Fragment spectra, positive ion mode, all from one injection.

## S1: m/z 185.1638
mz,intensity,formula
58.0671,184,
84.0439,200,C4H6NO+ loss of C6H15N
84.0821,694,C5H10N+ loss of C5H11NO
101.1080,161,C5H13N2+ loss of C5H8O
102.1096,255,
125.0286,257,
126.0906,953,C7H12NO+ loss of C3H9N
144.0572,165,
170.1084,120,
185.1641,999,C10H21N2O+ (precursor)
Ion formula probably C10H21N2O+. Observed at 0.1 min.

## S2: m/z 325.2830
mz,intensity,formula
88.1128,566,C5H14N+
127.0854,97,
163.1465,117,
180.1732,208,
208.1688,604,C13H22NO+ loss of C6H15NO
223.1087,120,
238.1551,124,
280.0991,144,
308.2598,312,C19H34NO2+ loss of NH3
325.2878,999,C19H37N2O2+ (precursor)
Likely formula C19H36N2O2 ([M+H]+, ion C19H37N2O2+). Observed at 0.1 min.
Ranked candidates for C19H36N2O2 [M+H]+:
O=C1CCCCCCCCCCCC(=O)NCCCCCCN1 (in silico) (0.20)
not listed (0.80)

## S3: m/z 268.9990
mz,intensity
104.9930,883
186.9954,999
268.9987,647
Reads as salt cluster ion (C6H9O6Na4+). Observed at 0.4 min.

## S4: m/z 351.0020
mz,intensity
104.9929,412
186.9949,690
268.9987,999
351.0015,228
Reads as salt cluster ion (C8H12O8Na5+). Observed at 0.4 min.

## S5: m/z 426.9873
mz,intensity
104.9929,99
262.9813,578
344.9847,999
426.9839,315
Reads as inorganic or metal-containing ion. A better scan would help confirm this. Observed at 0.4 min.

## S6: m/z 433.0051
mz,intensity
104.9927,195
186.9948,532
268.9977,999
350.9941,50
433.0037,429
Reads as salt cluster ion (C10H15O10Na6+). Observed at 0.4 min.

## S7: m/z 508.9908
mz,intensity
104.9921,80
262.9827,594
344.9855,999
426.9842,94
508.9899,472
Reads as inorganic or metal-containing ion. Observed at 0.4 min.

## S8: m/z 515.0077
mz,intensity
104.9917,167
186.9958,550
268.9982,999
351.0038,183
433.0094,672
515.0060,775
Reads as salt cluster ion (C12H18O12Na7+). Observed at 0.4 min.

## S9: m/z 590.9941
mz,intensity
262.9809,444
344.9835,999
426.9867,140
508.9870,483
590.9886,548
Reads as inorganic or metal-containing ion. Observed at 0.4 min.

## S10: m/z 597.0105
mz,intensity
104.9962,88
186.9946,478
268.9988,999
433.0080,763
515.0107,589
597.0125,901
Reads as salt cluster ion (C14H21O14Na8+). Observed at 0.4 min.

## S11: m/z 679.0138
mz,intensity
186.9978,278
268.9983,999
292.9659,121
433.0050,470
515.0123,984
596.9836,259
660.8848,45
Reads as salt cluster ion (C16H24O16Na9+). Observed at 0.4 min.

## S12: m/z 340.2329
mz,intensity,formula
99.0454,574,C5H7O2+
117.0916,304,C6H13O2+
147.0390,75,
221.0957,92,
233.1335,208,
286.9948,63,
305.1118,65,
323.1265,621,
323.2053,565,C15H31O7+ loss of NH3
340.2355,999,C15H34NO7+ (precursor)
Likely formula C15H30O7 ([M+NH4]+, ion C15H34NO7+). A better scan would help confirm this. Observed at 0.5 min.
Ranked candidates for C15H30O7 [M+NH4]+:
CCOCCOCCOCCC(=O)OCCOCCOCC (in silico) (0.16)
not listed (0.84)

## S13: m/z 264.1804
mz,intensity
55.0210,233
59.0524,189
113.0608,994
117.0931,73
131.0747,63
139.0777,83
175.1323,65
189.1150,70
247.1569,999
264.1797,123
Ion formula probably C12H26NO5+. Another ion of the same compound would help confirm this. Observed at 0.5 min.

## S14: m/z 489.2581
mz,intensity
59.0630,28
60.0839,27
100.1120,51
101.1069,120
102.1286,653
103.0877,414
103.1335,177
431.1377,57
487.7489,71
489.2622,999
Low-mass fragments fit 103.0877 C4H11N2O+, 102.1286 C6H16N+, 101.1069 C5H13N2+, 100.1120 C6H14N+. Formula: undetermined. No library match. Observed at 0.5 min.

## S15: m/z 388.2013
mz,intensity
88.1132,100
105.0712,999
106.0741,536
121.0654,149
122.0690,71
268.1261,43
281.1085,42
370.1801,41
Low-mass fragments fit 105.0712 C8H9+, 88.1132 C5H14N+. Formula: undetermined. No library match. Observed at 0.5 min.

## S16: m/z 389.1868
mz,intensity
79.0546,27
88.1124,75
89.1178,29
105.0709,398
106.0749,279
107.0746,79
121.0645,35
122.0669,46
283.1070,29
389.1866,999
Low-mass fragments fit 105.0709 C8H9+, 88.1124 C5H14N+, 79.0546 C6H7+. Formula: undetermined. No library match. Observed at 0.5 min.

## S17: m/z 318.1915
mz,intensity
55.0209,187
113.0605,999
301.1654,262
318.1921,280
Losses from the precursor: NH3 to 301.1654. Ranked ion formulas (unconfirmed): C15H28NO6+ (score 0.86, explains 75%). Assuming C15H28NO6+: main product ions: 301.1654 C15H25O6+, 113.0605 C6H9O2+. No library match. Observed at 0.6 min.

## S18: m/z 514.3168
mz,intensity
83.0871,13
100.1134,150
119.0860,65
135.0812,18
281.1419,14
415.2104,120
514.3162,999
Low-mass fragments fit 135.0812 C9H11O+, 119.0860 C9H11+, 100.1134 C6H14N+. Ranked ion formulas (unconfirmed): C30H44NO6+ (score 0.39, explains 92%). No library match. Observed at 0.6 min.

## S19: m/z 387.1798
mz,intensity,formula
93.0716,34,
105.0712,798,C8H9+
119.0483,46,C8H7O+
121.0660,119,C8H9O+
267.1250,83,C14H19O5+ loss of C8H8O
281.1010,34,C14H17O6+ loss of C8H10
387.1805,999,C22H27O6+ (precursor)
Likely formula C22H26O6 ([M+H]+, ion C22H27O6+). Observed at 0.6 min.
Ranked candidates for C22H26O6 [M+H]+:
Cc1ccc(C2OC3COC(c4ccc(C)cc4)OC3C(C(O)CO)O2)cc1 (0.51)
Cc1ccc(C2OCC(C3OC(c4ccc(C)cc4)OC3C(O)CO)O2)cc1 (0.05)
Cc1ccc(C2OCC(C(O)C(O)C3COC(c4ccc(C)cc4)O3)O2)cc1 (0.04)
not listed (0.40)

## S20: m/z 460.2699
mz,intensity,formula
119.0865,506,C9H11+
135.0810,152,C9H11O+
281.1386,86,C15H21O5+ loss of C11H17NO
415.2124,732,C24H31O6+ loss of C2H7N
460.2703,999,C26H38NO6+ (precursor)
Ion formula probably C26H38NO6+. Observed at 0.6 min.

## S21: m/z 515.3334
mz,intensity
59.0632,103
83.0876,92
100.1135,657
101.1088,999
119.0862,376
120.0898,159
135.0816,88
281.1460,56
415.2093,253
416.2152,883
Low-mass fragments fit 135.0816 C9H11O+, 119.0862 C9H11+. Formula: undetermined. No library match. Observed at 0.7 min.

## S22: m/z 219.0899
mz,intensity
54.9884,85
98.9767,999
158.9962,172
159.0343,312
Reads as metal adduct ion. Observed at 0.8 min.

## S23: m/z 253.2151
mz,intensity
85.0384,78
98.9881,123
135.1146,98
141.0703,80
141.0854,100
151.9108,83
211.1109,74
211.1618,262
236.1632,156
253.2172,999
Formula: undetermined. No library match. Observed at 0.8 min.

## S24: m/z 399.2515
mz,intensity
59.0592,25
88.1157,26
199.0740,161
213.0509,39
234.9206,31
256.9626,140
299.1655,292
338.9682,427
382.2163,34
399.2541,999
Ion formula probably C18H40O7P+. A better scan would help confirm this. Observed at 0.8 min.

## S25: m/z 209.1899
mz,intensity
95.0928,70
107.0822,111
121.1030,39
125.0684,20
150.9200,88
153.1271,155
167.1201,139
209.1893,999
Ion formula probably C14H25O+. Observed at 0.8 min.

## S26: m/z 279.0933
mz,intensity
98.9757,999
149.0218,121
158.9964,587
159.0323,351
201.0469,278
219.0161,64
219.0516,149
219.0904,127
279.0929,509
Composition C18H16OP+; not identified further. Some main peaks are unassigned, so the spectrum may be mixed. Observed at 0.9 min.

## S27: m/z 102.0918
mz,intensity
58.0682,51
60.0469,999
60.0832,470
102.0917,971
Ion formula probably C5H12NO+. Observed at 0.9 min.

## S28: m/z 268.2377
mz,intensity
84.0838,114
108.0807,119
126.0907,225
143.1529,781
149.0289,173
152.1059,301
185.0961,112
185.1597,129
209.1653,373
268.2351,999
Losses from the precursor: C3H9N to 209.1653. Low-mass fragments fit 108.0807 C7H10N+. Formula: undetermined. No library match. Observed at 0.9 min.

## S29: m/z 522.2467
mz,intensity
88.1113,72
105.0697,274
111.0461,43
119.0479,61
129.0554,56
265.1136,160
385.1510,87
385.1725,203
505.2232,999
Losses from the precursor: NH3 to 505.2232. Low-mass fragments fit 129.0554 C6H9O3+, 105.0697 C8H9+, 88.1113 C5H14N+. Formula: undetermined. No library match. Observed at 0.9 min.

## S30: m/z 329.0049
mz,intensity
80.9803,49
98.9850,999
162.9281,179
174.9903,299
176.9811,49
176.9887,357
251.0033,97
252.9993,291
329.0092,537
Formula: undetermined. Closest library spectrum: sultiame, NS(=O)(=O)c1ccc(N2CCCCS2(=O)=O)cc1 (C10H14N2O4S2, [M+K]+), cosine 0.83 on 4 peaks; too weak to name it. Observed at 1.0 min.

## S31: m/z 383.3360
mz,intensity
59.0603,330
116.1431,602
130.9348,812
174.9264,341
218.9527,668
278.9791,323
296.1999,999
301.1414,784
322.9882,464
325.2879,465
Low-mass fragments fit 116.1431 C7H18N+, 59.0603 C2H7N2+. Formula: undetermined. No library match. Observed at 1.0 min.

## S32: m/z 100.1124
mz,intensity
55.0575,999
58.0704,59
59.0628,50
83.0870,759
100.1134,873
Composition C6H14N+; not identified further. Observed at 1.0 min.

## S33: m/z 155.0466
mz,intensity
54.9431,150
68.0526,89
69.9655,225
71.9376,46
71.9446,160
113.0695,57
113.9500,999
Reads as inorganic or metal-containing ion. Observed at 1.0 min.

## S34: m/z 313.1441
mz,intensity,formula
91.0555,765,C7H7+
149.0223,999,C8H5O3+ loss of C11H16O
205.0842,108,
239.0795,64,
268.1796,119,
271.9327,68,
313.1414,229,C19H21O4+ (precursor)
[M+H]+ of C19H20O4; probably Benzyl butyl phthalate, CCCCOC(=O)c1ccccc1C(=O)OCc1ccccc1 or a near isomer. Observed at 1.0 min.
Ranked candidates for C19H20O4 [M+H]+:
Benzyl butyl phthalate, CCCCOC(=O)c1ccccc1C(=O)OCc1ccccc1 (0.44)
not listed (0.56)

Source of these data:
Material: lipid standards
Run type: standard
Method: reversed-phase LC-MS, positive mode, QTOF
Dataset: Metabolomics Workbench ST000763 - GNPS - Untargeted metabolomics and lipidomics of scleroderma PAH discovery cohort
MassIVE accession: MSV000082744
